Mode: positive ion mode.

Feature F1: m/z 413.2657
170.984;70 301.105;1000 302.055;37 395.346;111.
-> Best ion formula, uncertain: C24H38NaO4+. Another ion of the same compound would help confirm this. Much of the strong signal is not assigned to this ion. tR 12.9 min.

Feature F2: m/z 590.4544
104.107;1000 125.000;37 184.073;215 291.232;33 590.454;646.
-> A weak lead: LPC O-24:2, C32H64NO6P, [M+H]+. tR 12.9 min.
Annotated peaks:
104.107 = C5H14NO+
184.073 = C5H15NO4P+
590.454 = precursor

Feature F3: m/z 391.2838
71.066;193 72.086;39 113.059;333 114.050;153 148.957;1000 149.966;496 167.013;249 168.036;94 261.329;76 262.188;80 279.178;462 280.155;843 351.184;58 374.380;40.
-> Composition C24H39O4+; not identified further. A better scan would help confirm this. Much of the strong signal is not assigned to this ion. tR 12.9 min.

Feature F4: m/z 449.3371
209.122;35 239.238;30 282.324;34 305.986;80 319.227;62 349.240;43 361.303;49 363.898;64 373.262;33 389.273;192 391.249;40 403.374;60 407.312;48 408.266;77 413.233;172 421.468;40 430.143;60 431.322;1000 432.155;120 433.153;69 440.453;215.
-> Best ion formula, uncertain: C26H45N2O4+. tR 13.0 min.

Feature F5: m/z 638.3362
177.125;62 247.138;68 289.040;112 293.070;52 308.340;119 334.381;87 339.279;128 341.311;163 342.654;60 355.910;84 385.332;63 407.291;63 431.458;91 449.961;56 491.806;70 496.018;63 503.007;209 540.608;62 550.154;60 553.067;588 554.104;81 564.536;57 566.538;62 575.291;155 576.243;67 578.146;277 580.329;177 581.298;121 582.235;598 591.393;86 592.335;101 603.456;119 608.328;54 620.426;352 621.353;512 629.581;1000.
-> Best ion formula, uncertain: C33H54NO7P2+. Another ion of the same compound would help confirm this. Much of the strong signal is not assigned to this ion. tR 13.0 min.

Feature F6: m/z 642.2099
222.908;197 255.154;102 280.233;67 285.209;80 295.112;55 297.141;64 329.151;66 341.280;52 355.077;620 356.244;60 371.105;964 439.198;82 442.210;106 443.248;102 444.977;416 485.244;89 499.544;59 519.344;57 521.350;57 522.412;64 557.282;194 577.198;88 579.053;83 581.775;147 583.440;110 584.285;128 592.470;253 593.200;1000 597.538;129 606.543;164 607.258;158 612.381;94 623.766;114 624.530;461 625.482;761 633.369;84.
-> Reads as siloxane background ion. A better scan would help confirm this. tR 13.3 min.

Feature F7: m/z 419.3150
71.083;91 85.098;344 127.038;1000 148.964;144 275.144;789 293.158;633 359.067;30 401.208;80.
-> Composition C26H43O4+; not identified further. A better scan would help confirm this. Much of the strong signal is not assigned to this ion. tR 13.3 min.

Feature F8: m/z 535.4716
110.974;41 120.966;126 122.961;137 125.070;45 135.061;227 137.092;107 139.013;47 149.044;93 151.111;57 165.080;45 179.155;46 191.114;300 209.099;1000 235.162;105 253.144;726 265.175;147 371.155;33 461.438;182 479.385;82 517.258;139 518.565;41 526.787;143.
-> Composition C34H63O4+; not identified further. A better scan would help confirm this. Much of the strong signal is not assigned to this ion. tR 13.6 min.

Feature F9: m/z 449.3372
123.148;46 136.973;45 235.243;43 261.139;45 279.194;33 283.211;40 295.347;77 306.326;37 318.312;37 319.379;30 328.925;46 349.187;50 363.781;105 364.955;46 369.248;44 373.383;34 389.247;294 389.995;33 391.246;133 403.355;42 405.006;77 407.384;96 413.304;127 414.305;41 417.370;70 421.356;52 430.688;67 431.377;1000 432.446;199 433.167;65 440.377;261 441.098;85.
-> Best ion formula, uncertain: C26H45N2O4+. A better scan would help confirm this. Much of the strong signal is not assigned to this ion. tR 13.7 min.

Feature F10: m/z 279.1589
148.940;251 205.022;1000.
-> Composition C16H23O4+; not identified further. A better scan would help confirm this. Much of the strong signal is not assigned to this ion. tR 13.8 min.

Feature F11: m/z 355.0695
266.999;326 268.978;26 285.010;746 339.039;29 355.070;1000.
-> Reads as siloxane background ion. tR 13.8 min.

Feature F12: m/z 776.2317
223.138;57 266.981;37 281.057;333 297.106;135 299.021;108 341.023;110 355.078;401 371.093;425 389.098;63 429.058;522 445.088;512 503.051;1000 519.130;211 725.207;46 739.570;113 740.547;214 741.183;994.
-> Reads as siloxane background ion. A better scan would help confirm this. tR 13.9 min.

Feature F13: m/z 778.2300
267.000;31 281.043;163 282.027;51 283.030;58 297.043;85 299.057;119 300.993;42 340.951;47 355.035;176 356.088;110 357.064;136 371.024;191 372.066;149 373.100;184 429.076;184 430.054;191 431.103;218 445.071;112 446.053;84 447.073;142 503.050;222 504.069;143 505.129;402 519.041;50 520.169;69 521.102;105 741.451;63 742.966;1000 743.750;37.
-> Reads as siloxane background ion. A better scan would help confirm this. tR 13.9 min.

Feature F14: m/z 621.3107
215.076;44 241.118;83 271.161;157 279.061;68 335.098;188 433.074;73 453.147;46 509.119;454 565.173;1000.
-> Composition C33H51O7P2+; not identified further. A better scan would help confirm this. Much of the strong signal is not assigned to this ion. tR 14.0 min.

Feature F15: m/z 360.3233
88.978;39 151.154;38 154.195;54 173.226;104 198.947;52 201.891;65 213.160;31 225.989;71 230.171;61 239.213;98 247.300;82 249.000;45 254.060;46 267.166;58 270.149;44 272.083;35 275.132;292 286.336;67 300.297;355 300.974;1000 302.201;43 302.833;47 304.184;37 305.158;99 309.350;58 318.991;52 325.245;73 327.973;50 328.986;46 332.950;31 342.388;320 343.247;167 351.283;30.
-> Best ion formula, uncertain: C22H43NNaO+. Another ion of the same compound would help confirm this. Much of the strong signal is not assigned to this ion. tR 14.0 min.

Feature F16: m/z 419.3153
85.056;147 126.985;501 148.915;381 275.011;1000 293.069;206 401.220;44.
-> Best ion formula, uncertain: C26H43O4+. A better scan would help confirm this. Much of the strong signal is not assigned to this ion. tR 14.2 min.

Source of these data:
Acquired on: LTQ Velos ETD
This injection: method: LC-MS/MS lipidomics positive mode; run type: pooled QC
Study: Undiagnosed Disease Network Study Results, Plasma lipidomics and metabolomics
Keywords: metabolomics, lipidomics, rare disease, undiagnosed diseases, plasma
